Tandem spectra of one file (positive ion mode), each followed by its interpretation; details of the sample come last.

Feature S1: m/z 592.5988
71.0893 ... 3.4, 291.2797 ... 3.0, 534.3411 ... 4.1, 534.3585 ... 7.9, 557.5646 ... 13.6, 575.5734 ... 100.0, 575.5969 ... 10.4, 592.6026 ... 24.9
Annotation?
Mass differences fit NH3 to 575.5734, H2O + NH3 to 557.5646. Tentative formulas, best first: C39H78NO2+ (score 0.82, explains 56%). Under C39H78NO2+: fragment formulas: 575.5734 C39H75O2+, 557.5646 C39H73O+. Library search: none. Observed at 521 s.

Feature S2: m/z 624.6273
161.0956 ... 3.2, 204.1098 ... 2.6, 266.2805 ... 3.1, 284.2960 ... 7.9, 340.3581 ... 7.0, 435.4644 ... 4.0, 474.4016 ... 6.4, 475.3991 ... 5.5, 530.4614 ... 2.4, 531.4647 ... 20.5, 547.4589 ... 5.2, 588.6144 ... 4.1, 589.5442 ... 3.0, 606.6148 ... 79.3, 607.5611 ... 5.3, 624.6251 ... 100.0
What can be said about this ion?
Likely the lipid Cer 40:0;O2 (C40H81NO3, [M+H]+). Confidence 0.76. Observed at 523 s.
Assigned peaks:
- 624.6251 C40H82NO3+ precursor
- 606.6148 C40H80NO2+ loss of H2O
- 340.3581 C22H46NO+
- 284.2960 C18H38NO+

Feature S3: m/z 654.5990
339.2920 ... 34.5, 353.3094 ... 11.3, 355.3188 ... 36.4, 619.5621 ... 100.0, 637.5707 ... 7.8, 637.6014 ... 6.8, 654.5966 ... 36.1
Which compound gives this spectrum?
Ion formula C40H80NO5+; adduct and structure open. Observed at 526 s.

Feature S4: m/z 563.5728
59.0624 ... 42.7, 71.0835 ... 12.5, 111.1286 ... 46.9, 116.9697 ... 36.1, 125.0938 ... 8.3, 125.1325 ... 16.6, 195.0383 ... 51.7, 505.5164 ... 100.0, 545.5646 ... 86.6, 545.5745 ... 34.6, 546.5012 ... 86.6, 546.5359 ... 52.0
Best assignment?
Mass differences fit H2O to 545.5646. Small ions: 125.1325 C9H17+. No confident formula. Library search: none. Observed at 533 s.

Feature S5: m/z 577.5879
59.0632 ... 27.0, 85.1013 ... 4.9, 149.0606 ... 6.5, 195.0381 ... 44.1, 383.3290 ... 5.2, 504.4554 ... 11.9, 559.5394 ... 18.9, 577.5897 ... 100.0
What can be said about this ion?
Tentative composition C39H77O2+. Another ion of the same compound would help confirm this. Observed at 533 s.

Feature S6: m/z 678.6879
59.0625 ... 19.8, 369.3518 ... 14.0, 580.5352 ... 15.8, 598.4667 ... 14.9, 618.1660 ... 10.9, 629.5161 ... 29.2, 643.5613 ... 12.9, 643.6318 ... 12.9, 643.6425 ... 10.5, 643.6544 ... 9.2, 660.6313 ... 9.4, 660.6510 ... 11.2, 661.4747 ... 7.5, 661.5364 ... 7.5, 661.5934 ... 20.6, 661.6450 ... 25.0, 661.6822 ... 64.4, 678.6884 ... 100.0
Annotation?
Mass differences fit H2O + NH3 to 643.6544. No confident formula. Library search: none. Observed at 534 s.

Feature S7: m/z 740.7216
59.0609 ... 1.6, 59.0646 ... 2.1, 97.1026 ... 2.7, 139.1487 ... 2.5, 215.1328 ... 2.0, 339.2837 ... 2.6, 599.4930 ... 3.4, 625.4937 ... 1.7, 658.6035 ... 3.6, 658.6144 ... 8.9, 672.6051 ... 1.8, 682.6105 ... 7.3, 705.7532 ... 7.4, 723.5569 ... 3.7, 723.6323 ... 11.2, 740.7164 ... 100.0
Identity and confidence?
Small ions: 139.1487 C10H19+, 59.0609 C2H7N2+. No confident formula. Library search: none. Observed at 539 s.

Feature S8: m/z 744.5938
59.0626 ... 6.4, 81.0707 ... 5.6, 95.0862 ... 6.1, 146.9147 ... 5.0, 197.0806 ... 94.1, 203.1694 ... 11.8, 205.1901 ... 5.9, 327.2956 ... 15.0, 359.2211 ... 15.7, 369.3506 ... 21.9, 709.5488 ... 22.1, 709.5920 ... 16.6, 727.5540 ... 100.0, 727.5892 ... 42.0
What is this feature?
Small ions: 95.0862 C7H11+, 81.0707 C6H9+. No confident formula. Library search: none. Observed at 539 s.

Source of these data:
Organism: Mus musculus
Genotype: db/db diabetic
Health: diabetic
Material: Plasma
Method: positive ion mode
Dataset: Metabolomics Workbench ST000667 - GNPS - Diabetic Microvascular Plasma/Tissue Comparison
